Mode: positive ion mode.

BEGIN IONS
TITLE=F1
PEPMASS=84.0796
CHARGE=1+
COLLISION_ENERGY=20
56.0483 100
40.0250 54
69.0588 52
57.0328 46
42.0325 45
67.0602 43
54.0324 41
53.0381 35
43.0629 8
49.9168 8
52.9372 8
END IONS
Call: Best ion formula, uncertain: C5H10N+. May be an in-source fragment. Estimated probability 0.75. Elutes at 287 s.
Assigned peaks: 56.0483 = C3H6N+ (loss of C2H4) | 54.0324 = C3H4N+ (loss of C2H6) | 53.0381 = C4H5+ (loss of CH5N) | 42.0325 = C2H4N+ (loss of C3H6)

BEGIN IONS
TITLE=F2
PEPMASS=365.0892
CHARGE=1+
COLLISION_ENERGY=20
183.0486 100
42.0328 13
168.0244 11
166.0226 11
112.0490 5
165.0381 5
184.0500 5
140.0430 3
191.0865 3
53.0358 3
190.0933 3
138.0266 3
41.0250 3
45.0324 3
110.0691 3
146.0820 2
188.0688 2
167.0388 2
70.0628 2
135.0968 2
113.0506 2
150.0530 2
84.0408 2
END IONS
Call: The ion at 183.0486 would be the monomer if this is a proton-bound dimer. Low-mass fragments fit 42.0328 C2H4N+. Formula candidates: C15H17N4O5S+ (90% of fragment height). Elutes at 287 s.

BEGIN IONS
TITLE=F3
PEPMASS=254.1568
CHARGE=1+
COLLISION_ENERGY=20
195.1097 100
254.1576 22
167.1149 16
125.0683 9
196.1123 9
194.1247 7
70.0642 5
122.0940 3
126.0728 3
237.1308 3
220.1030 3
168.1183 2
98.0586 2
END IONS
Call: [M+H]+ of C11H19N5O2; a weak lead is Verpacamide A, NC(N)=NCCCC1NC(=O)C2CCCN2C1=O or something close to it. Likely class: Carboxylic acids and derivatives. This scan alone may not settle the call. Estimated probability 0.51. Elutes at 288 s.
Structure candidates for C11H19N5O2 [M+H]+, most likely first: 51% Verpacamide A, NC(N)=NCCCC1NC(=O)C2CCCN2C1=O | 49% something else
Assigned peaks: 254.1576 = C11H20N5O2+ (precursor) | 70.0642 = C4H8N+

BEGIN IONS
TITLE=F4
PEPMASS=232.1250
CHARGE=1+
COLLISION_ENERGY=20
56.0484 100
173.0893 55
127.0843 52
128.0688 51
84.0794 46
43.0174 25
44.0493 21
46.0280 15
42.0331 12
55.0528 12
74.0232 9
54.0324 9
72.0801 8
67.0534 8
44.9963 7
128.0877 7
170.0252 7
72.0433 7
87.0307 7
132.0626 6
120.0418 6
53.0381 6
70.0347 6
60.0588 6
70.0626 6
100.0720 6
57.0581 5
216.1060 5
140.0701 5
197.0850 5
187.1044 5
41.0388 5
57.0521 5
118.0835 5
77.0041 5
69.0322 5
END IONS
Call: [M+H]+ of C9H17N3O4; a weak lead is N-acetylhomocitrulline, CC(=O)NC(CCCCNC(N)=O)C(=O)O or something close to it. Likely class: Carboxylic acids and derivatives. Estimated probability 0.51. Elutes at 288 s.
Structure candidates for C9H17N3O4 [M+H]+, most likely first: 41% N-acetylhomocitrulline, CC(=O)NC(CCCCNC(N)=O)C(=O)O | 4% CC(=O)NC(=O)NCCCCC(N)C(=O)O (in silico) | 55% something else
Assigned peaks: 173.0893 = C7H13N2O3+ (loss of C2H5NO) | 140.0701 = C7H10NO2+ (loss of C2H8N2O2) | 128.0688 = C6H10NO2+ | 127.0843 = C6H11N2O+ | 84.0794 = C5H10N+ | 74.0232 = C2H4NO2+ | 72.0801 = C4H10N+ | 72.0433 = C3H6NO+ | 69.0322 = C4H5O+ | 67.0534 = C5H7+ | 56.0484 = C3H6N+ | 55.0528 = C4H7+ | 54.0324 = C3H4N+ | 53.0381 = C4H5+ | 46.0280 = CH4NO+ | 44.9963 = CHO2+ | 44.0493 = C2H6N+ | 43.0174 = C2H3O+ | 42.0331 = C2H4N+ | 41.0388 = C3H5+

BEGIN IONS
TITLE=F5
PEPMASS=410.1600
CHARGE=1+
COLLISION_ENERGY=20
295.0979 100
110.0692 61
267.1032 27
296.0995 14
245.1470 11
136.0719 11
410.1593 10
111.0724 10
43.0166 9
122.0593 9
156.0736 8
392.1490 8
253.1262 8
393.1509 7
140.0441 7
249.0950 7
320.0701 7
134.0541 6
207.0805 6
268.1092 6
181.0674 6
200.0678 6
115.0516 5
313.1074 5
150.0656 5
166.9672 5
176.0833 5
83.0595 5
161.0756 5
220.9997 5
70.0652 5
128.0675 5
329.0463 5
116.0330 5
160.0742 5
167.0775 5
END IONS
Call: Best ion formula, uncertain: C17H24N5O7+. This scan alone may not settle the call. Elutes at 288 s.

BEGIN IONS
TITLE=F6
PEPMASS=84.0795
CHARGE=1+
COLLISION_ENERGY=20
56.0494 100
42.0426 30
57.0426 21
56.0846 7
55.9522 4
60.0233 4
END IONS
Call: Best ion formula, uncertain: C5H10N+. May be an in-source fragment. Estimated probability 0.73. Elutes at 288 s.
Assigned peaks: 56.0494 = C3H6N+ (loss of C2H4)

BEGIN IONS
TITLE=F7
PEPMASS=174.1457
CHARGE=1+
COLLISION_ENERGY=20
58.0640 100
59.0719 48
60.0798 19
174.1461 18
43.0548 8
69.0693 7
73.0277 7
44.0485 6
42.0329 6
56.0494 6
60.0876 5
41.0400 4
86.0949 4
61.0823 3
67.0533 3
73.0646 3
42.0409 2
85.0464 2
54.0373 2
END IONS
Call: Likely formula C9H19NO2 ([M+H]+, ion C9H20NO2+). Likely class: Carboxylic acids and derivatives. Estimated probability 0.73. Elutes at 288 s.
Structure candidates for C9H19NO2 [M+H]+, most likely first: 25% [(1S)-1-carboxy-3-methylbutyl]-trimethylazanium, CC(C)CC(C(=O)[O-])[N+](C)(C)C | 3% 1-carboxypentyl(trimethyl)azanium, CCCCC(C(=O)[O-])[N+](C)(C)C (in silico) | 72% something else
Assigned peaks: 174.1461 = C9H20NO2+ (precursor) | 73.0277 = C3H5O2+ | 69.0693 = C5H9+ | 60.0798 = C3H10N+ | 58.0640 = C3H8N+ | 56.0494 = C3H6N+ | 44.0485 = C2H6N+ | 43.0548 = C3H7+ | 42.0329 = C2H4N+

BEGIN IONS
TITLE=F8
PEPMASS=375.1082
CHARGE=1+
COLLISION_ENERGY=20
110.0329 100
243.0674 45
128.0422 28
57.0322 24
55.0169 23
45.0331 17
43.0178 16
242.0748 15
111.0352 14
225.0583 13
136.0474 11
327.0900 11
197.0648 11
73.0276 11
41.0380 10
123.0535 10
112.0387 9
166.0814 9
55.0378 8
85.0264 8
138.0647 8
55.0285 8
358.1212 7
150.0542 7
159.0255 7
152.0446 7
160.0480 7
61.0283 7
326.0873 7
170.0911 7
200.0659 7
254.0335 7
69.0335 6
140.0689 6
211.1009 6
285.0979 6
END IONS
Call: Best ion formula, uncertain: C13H19N4O9+. This scan alone may not settle the call. Estimated probability 0.70. Elutes at 288 s.
Structure candidates for C13H18N4O9 [M+H]+, most likely first: 32% Nc1c(C(=O)NC(CC(=O)O)C(=O)O)ncn1C1OC(CO)C(O)C1O | 68% something else
Assigned peaks: 327.0900 = C12H15N4O7+ (loss of CH4O2) | 243.0674 = C7H15O9+ | 242.0748 = C9H12N3O5+ | 211.1009 = C5H15N4O5+ | 200.0659 = C7H10N3O4+ | 170.0911 = C7H12N3O2+ | 166.0814 = C4H12N3O4+ | 160.0480 = C8H6N3O+ | 152.0446 = C6H6N3O2+ | 150.0542 = C8H8NO2+ | 140.0689 = C7H10NO2+ | 138.0647 = C6H8N3O+ | 123.0535 = C6H7N2O+ | 110.0329 = C4H4N3O+ | 73.0276 = C3H5O2+ | 69.0335 = C4H5O+ | 61.0283 = C2H5O2+ | 57.0322 = C3H5O+ | 55.0285 = C2H3N2+ | 55.0169 = C3H3O+ | 45.0331 = C2H5O+ | 43.0178 = C2H3O+ | 41.0380 = C3H5+

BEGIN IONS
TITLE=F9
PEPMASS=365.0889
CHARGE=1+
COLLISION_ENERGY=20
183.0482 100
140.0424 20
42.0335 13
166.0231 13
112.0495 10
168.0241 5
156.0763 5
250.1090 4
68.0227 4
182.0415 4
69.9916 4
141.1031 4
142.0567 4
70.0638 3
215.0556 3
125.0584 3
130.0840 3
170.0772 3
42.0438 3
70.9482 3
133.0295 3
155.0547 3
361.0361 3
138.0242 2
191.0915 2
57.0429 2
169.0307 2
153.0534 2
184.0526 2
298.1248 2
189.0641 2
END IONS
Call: Best ion formula, uncertain: C12H13N8O6+. This ion alone may not settle the call. Elutes at 289 s.

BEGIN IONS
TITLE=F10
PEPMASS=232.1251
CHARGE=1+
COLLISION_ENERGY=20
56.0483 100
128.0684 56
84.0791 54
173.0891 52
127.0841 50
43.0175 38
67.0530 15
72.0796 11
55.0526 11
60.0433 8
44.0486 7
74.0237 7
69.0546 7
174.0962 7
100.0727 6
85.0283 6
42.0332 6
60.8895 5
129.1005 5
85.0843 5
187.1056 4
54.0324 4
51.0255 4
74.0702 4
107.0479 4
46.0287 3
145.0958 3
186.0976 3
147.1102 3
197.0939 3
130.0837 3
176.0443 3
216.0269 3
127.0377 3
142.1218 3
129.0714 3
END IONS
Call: [M+H]+ of C9H17N3O4; a weak lead is N-acetylhomocitrulline, CC(=O)NC(CCCCNC(N)=O)C(=O)O or something close to it. Likely class: Carboxylic acids and derivatives. Estimated probability 0.51. Elutes at 289 s.
Structure candidates for C9H17N3O4 [M+H]+, most likely first: 41% N-acetylhomocitrulline, CC(=O)NC(CCCCNC(N)=O)C(=O)O | 4% CC(=O)NC(=O)NCCCCC(N)C(=O)O (in silico) | 55% something else
Assigned peaks: 187.1056 = C8H15N2O3+ (loss of CH3NO) | 173.0891 = C7H13N2O3+ (loss of C2H5NO) | 129.1005 = C6H13N2O+ | 128.0684 = C6H10NO2+ | 127.0841 = C6H11N2O+ | 85.0283 = C4H5O2+ | 84.0791 = C5H10N+ | 74.0237 = C2H4NO2+ | 72.0796 = C4H10N+ | 67.0530 = C5H7+ | 60.0433 = C2H6NO+ | 56.0483 = C3H6N+ | 55.0526 = C4H7+ | 54.0324 = C3H4N+ | 44.0486 = C2H6N+ | 43.0175 = C2H3O+ | 42.0332 = C2H4N+

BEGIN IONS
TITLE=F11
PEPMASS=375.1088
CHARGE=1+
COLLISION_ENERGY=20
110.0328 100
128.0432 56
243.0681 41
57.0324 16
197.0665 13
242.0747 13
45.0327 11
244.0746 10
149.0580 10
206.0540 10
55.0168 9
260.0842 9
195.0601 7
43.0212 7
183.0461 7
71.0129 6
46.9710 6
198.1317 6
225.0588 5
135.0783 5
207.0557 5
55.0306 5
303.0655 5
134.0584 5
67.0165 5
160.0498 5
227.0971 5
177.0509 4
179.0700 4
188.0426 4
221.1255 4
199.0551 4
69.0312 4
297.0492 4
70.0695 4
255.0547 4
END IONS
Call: Best ion formula, uncertain: C13H19N4O9+. This scan alone may not settle the call. Estimated probability 0.72. Elutes at 289 s.
Structure candidates for C13H18N4O9 [M+H]+, most likely first: 32% Nc1c(C(=O)NC(CC(=O)O)C(=O)O)ncn1C1OC(CO)C(O)C1O | 68% something else
Assigned peaks: 244.0746 = C5H14N3O8+ | 243.0681 = C7H15O9+ | 242.0747 = C9H12N3O5+ | 227.0971 = C5H15N4O6+ | 206.0540 = C9H8N3O3+ | 199.0551 = C4H11N2O7+ | 195.0601 = C5H11N2O6+ | 188.0426 = C9H6N3O2+ | 179.0700 = C10H11O3+ | 177.0509 = C5H9N2O5+ | 160.0498 = C8H6N3O+ | 149.0580 = C9H9O2+ | 134.0584 = C8H8NO+ | 128.0432 = C4H6N3O2+ | 110.0328 = C4H4N3O+ | 71.0129 = C3H3O2+ | 67.0165 = C4H3O+ | 57.0324 = C3H5O+ | 55.0306 = C2H3N2+ | 55.0168 = C3H3O+ | 45.0327 = C2H5O+

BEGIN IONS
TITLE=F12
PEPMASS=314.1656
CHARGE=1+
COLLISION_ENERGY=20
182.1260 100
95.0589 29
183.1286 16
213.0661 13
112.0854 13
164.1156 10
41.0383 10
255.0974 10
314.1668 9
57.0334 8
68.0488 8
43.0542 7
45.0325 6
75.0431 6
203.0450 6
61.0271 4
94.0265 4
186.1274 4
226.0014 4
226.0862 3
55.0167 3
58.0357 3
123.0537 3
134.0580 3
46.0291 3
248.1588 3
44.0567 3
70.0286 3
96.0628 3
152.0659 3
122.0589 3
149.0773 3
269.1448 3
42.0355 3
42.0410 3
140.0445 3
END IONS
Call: Likely formula C14H23N3O5 ([M+H]+, ion C14H24N3O5+). Estimated probability 0.88. Elutes at 289 s.
Assigned peaks: 314.1668 = C14H24N3O5+ (precursor) | 255.0974 = C11H15N2O5+ (loss of C3H9N) | 182.1260 = C9H16N3O+ | 164.1156 = C9H14N3+ | 112.0854 = C5H10N3+ | 95.0589 = C5H7N2+ | 75.0431 = C3H7O2+ | 68.0488 = C4H6N+ | 57.0334 = C3H5O+ | 45.0325 = C2H5O+ | 43.0542 = C3H7+ | 41.0383 = C3H5+

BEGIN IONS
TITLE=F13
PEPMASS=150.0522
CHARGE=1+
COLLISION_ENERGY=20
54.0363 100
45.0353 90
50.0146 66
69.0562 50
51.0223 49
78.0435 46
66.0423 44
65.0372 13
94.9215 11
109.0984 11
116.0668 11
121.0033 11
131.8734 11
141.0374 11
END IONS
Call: Best ion formula, uncertain: C6H9NNaO2+. This ion alone may not settle the call. Estimated probability 0.68. Elutes at 289 s.
Assigned peaks: 51.0223 = C4H3+ (loss of C2H6NNaO2)

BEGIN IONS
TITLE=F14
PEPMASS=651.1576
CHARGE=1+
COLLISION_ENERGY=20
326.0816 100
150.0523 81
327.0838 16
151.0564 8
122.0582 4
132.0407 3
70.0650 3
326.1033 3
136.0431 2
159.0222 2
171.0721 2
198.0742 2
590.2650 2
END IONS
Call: Best ion formula, uncertain: C28H31N2O16+. Likely class: Organooxygen compounds. Estimated probability 0.75. Elutes at 290 s.

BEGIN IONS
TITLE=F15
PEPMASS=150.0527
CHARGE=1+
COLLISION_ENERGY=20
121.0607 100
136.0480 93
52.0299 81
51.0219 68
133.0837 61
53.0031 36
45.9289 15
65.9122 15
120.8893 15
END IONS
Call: Best ion formula, uncertain: C6H9NNaO2+. This ion alone may not settle the call. Elutes at 290 s.

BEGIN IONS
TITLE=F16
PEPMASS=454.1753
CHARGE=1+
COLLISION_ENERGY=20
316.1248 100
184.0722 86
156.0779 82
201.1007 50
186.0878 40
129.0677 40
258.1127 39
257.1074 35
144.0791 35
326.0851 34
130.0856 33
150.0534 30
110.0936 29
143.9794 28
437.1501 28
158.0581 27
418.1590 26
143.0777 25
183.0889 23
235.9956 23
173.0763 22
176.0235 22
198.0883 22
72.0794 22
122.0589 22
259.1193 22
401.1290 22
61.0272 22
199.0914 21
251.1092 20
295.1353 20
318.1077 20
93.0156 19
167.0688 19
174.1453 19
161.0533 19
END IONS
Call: Mass differences fit NH3 to 437.1501. Formula candidates: C25H25N3NaO4+ (96% of fragment height). Assuming C25H25N3NaO4+: peaks explained: 437.1501 C25H22N2NaO4+, 326.0851 C18H13N3NaO2+, 258.1127 C15H16NO3+, 257.1074 C18H13N2+, 156.0779 C9H11NNa+, 143.0777 C4H12N2NaO2+, 130.0856 C6H12NO2+, 110.0936 C5H13NNa+, 72.0794 C4H10N+, 61.0272 C2H5O2+. Elutes at 290 s.

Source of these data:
Source: Homo sapiens
MS platform: Bruker TIMS tof MS
Preparation in this study: Urine centrifuged, passed through 10 kDa FASP membrane (filtrate and residue collected) or left untreated, water-diluted; reversed-phase C18 LC, Bruker timsTOF/QTOF, positive mode, auto-MS/MS.
Material: urine
Extract: untreated raw urine
Run details: sample source: Urine; chromatography: Reversed phase; Bruker Intensity Solo 1.8 C18-2 (2.1 × 100 mm 1.8 μm 90 Å)
Study: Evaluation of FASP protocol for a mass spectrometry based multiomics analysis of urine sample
